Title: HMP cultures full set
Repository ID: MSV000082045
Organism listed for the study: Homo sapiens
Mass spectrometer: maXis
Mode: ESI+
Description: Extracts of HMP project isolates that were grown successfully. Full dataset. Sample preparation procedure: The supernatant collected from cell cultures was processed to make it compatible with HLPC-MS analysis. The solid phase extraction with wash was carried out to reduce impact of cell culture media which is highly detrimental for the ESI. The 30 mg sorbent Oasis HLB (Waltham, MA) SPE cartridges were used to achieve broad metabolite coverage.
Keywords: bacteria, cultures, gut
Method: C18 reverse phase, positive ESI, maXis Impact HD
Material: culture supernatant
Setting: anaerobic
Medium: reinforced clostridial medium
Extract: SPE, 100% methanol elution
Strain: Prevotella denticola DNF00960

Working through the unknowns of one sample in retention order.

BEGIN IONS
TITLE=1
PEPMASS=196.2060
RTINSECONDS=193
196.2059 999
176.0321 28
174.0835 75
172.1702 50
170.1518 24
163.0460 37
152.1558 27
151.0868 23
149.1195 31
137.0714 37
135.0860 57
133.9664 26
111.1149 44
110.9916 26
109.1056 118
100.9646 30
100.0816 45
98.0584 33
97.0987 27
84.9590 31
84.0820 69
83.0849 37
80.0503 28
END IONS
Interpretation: Best ion formula, uncertain: C13H26N+.

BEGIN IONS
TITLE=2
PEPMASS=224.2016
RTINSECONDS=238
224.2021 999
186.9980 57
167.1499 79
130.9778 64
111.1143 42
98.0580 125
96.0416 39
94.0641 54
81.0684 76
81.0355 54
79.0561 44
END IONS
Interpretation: Best ion formula, uncertain: C14H26NO+.

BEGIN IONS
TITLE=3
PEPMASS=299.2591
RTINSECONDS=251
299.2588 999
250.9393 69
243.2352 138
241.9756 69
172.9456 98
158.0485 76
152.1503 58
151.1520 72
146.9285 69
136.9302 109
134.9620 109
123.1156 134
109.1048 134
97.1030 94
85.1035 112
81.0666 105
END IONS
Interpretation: Ion formula C18H35O3+; adduct and structure open. A better scan would help confirm this.
